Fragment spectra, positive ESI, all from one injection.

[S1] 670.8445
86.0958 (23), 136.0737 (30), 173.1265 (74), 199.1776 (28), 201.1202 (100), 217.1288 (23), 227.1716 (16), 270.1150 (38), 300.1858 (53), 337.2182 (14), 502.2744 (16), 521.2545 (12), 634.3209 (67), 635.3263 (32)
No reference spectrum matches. Formula: undetermined. By mass alone: 86.0958 C5H12N+. Often a marker: 86.0958 (leucine or isoleucine immonium); isomers are possible. Retention 3.8 min.

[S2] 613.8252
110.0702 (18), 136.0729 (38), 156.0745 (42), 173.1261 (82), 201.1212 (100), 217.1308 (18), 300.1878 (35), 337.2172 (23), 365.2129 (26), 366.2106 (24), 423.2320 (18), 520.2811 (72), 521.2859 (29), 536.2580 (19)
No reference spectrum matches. Formula: undetermined. Retention 3.8 min.

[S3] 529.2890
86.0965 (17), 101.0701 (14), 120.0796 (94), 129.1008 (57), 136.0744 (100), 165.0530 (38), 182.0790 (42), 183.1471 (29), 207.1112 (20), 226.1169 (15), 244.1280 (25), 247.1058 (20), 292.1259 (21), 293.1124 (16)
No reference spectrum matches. Formula: undetermined. By mass alone: 101.0701 C4H9N2O+, 86.0965 C5H12N+. Often a marker: 86.0965 (leucine or isoleucine immonium); isomers are possible. Retention 3.6 min.

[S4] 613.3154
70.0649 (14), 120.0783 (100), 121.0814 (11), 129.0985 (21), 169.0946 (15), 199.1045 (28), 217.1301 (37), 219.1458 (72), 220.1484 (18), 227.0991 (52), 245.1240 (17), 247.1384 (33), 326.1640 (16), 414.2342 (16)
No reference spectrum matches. Formula: undetermined. By mass alone: 70.0649 C4H8N+. Retention 3.8 min.

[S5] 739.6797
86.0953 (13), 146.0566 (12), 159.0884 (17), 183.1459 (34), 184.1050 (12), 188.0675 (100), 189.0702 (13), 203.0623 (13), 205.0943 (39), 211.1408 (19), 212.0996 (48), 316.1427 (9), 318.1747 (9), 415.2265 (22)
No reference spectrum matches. Formula: undetermined. By mass alone: 86.0953 C5H12N+. Retention 3.9 min.

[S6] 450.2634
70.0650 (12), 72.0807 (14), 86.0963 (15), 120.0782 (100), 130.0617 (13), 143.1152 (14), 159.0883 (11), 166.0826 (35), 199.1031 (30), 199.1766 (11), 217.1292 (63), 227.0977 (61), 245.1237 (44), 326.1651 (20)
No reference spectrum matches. Formula: undetermined. By mass alone: 86.0963 C5H12N+, 72.0807 C4H10N+, 70.0650 C4H8N+. Often a marker: 86.0963 (leucine or isoleucine immonium); isomers are possible. Retention 4.1 min.

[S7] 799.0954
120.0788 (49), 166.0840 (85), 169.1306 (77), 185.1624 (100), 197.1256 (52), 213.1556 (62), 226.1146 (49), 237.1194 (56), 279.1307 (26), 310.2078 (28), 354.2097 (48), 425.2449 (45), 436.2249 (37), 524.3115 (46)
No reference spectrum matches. Formula: undetermined. Retention 3.7 min.

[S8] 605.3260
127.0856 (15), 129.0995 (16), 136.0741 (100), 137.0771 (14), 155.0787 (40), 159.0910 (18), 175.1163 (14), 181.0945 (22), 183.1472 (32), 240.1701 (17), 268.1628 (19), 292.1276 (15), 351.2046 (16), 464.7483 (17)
Tentative composition C29H45N6O8+. This spectrum alone may not be enough to confirm it. Confidence 0.60. Retention 3.7 min.
Peak formulas, by exact mass: m/z 351.2046 C22H27N2O2+ | m/z 292.1276 C14H18N3O4+ | m/z 240.1701 C12H22N3O2+ | m/z 159.0910 C10H11N2+ | m/z 155.0787 C5H9N5O+• | m/z 127.0856 C6H11N2O+

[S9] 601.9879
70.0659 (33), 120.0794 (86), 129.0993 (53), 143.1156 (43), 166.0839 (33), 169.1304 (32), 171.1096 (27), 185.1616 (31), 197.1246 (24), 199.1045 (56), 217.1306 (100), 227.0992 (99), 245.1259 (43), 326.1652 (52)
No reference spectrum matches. Formula: undetermined. By mass alone: 70.0659 C4H8N+. Often a marker: 70.0659 (proline immonium); isomers are possible. Retention 3.7 min.

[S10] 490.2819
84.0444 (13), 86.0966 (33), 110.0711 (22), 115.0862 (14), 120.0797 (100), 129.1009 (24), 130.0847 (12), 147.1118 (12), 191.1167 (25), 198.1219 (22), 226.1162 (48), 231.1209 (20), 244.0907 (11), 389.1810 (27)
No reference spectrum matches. Formula: undetermined. By mass alone: 147.1118 C6H15N2O2+, 115.0862 C5H11N2O+, 86.0966 C5H12N+, 84.0444 C4H6NO+. Often a marker: 86.0966 (leucine or isoleucine immonium); isomers are possible. Retention 3.6 min.

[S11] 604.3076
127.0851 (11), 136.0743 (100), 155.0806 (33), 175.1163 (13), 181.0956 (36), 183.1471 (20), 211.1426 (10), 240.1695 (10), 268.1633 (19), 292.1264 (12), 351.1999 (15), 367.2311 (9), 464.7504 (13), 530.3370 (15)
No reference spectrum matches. Formula: undetermined. Retention 3.6 min.

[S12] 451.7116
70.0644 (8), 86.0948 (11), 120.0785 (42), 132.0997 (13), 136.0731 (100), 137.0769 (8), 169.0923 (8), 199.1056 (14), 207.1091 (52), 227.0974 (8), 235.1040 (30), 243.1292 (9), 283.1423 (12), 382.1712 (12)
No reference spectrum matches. Formula: undetermined. By mass alone: 86.0948 C5H12N+, 70.0644 C4H8N+. Retention 3.9 min.

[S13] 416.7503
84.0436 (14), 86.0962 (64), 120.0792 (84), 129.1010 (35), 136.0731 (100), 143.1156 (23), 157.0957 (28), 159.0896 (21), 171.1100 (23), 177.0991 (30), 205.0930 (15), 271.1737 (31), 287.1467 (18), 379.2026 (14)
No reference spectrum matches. Formula: undetermined. By mass alone: 86.0962 C5H12N+, 84.0436 C4H6NO+. Often a marker: 86.0962 (leucine or isoleucine immonium); isomers are possible. Retention 3.7 min.

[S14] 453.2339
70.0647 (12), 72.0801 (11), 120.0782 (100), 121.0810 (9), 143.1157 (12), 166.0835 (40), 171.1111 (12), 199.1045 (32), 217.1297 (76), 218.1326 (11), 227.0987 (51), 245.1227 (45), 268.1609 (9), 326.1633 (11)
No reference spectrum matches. Formula: undetermined. By mass alone: 72.0801 C4H10N+, 70.0647 C4H8N+. Retention 4.1 min.

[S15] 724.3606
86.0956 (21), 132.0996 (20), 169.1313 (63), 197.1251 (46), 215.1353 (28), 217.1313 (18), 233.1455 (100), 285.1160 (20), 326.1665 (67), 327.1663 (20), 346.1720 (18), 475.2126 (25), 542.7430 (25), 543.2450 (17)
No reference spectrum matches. Formula: undetermined. By mass alone: 86.0956 C5H12N+. Often a marker: 86.0956 (leucine or isoleucine immonium); isomers are possible. Retention 3.9 min.

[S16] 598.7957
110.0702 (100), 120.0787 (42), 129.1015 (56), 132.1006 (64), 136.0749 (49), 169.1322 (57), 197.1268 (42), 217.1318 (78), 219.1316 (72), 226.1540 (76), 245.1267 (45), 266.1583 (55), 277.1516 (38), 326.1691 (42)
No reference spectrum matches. Formula: undetermined. Retention 3.6 min.

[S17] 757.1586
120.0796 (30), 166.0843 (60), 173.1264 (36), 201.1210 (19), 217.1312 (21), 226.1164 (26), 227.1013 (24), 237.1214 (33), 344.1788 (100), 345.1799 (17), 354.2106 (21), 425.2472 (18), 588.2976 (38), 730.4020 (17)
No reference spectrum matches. Formula: undetermined. Retention 3.7 min.

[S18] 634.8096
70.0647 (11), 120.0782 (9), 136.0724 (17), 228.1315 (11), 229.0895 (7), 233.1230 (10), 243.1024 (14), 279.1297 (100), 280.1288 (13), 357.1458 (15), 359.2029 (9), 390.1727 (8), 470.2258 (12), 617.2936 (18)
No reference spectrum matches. Formula: undetermined. By mass alone: 70.0647 C4H8N+. Retention 3.9 min.

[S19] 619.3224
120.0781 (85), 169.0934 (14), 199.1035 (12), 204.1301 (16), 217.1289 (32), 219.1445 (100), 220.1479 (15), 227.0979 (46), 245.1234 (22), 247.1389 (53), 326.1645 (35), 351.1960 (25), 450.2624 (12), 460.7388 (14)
Tentative composition C33H43N6O6+. Confidence 0.69. Retention 4.0 min.
Peak formulas, by exact mass: m/z 326.1645 C22H20N3+ | m/z 247.1389 C9H19N4O4+ | m/z 245.1234 C9H17N4O4+ | m/z 227.0979 C5H15N4O6+ | m/z 219.1445 C8H19N4O3+ | m/z 217.1289 C8H17N4O3+ | m/z 199.1035 C4H15N4O5+

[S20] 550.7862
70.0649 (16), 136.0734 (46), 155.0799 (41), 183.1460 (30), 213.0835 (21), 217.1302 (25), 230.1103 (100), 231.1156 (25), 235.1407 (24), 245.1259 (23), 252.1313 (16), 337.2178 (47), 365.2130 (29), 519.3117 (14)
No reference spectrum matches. Formula: undetermined. By mass alone: 70.0649 C4H8N+. Often a marker: 70.0649 (proline immonium); isomers are possible. Retention 3.8 min.

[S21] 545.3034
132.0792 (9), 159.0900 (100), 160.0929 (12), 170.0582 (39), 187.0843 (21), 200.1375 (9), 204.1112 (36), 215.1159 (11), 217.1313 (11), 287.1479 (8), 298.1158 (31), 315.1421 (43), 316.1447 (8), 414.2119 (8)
Tentative composition C27H41N6O6+. This scan alone may not settle the call. Confidence 0.71. Retention 3.7 min.
Peak formulas, by exact mass: m/z 414.2119 C21H28N5O4+ | m/z 159.0900 C10H11N2+ | m/z 132.0792 C9H10N+
Candidates for C27H40N6O6 [M+H]+, with the chance of each: CC(C)CC(NC(=O)C(NC(=O)C(CCC(N)=O)NC(=O)C(N)Cc1c[nH]c2ccccc12)C(C)C)C(=O)O (in silico) (0.08) | CCC(C)C(NC(=O)C(NC(=O)C(CCC(N)=O)NC(=O)C(N)Cc1c[nH]c2ccccc12)C(C)C)C(=O)O (in silico) (0.04) | not listed (0.88)

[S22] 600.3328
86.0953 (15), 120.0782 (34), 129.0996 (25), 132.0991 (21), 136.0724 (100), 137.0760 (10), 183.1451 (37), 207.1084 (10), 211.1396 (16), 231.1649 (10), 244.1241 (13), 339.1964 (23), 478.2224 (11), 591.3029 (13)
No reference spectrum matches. Formula: undetermined. By mass alone: 86.0953 C5H12N+. Retention 4.1 min.

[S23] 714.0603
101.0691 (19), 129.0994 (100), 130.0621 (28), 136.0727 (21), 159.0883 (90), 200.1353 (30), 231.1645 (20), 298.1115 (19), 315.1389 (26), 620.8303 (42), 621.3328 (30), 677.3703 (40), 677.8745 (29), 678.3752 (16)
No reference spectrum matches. Formula: undetermined. Retention 4.0 min.

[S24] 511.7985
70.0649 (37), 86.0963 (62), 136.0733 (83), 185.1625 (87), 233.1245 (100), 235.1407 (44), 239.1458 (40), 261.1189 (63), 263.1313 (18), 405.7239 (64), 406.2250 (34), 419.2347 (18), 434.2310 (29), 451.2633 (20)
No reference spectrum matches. Formula: undetermined. By mass alone: 86.0963 C5H12N+, 70.0649 C4H8N+. Often a marker: 86.0963 (leucine or isoleucine immonium), 70.0649 (proline immonium); isomers are possible. Retention 3.8 min.

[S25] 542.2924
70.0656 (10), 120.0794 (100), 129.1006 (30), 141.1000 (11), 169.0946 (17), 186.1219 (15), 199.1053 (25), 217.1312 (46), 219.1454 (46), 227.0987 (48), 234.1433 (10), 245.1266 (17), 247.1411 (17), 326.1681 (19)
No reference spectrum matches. Formula: undetermined. By mass alone: 70.0656 C4H8N+. Retention 3.7 min.

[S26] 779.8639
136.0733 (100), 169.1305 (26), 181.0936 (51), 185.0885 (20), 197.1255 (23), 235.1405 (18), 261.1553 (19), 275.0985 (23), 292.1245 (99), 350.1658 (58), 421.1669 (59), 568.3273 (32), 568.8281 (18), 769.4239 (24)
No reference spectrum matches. Formula: undetermined. Retention 3.8 min.

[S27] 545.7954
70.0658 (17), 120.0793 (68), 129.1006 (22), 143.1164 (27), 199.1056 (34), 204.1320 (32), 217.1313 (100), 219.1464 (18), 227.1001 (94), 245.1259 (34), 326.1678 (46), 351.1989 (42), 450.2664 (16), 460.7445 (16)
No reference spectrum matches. Formula: undetermined. By mass alone: 70.0658 C4H8N+. Often a marker: 70.0658 (proline immonium); isomers are possible. Retention 3.7 min.

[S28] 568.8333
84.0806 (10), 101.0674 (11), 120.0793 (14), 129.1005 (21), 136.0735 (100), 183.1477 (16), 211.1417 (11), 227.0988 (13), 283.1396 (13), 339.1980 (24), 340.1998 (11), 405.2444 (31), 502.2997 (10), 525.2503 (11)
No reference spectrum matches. Formula: undetermined. By mass alone: 84.0806 C5H10N+. Retention 3.9 min.

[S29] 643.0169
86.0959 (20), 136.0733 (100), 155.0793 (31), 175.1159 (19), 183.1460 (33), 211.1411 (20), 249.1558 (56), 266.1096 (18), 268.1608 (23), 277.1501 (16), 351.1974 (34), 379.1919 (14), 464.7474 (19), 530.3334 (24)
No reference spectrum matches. Formula: undetermined. By mass alone: 86.0959 C5H12N+. Often a marker: 86.0959 (leucine or isoleucine immonium); isomers are possible. Retention 3.8 min.

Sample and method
Organism: Mus musculus
Acquired on: impact
Study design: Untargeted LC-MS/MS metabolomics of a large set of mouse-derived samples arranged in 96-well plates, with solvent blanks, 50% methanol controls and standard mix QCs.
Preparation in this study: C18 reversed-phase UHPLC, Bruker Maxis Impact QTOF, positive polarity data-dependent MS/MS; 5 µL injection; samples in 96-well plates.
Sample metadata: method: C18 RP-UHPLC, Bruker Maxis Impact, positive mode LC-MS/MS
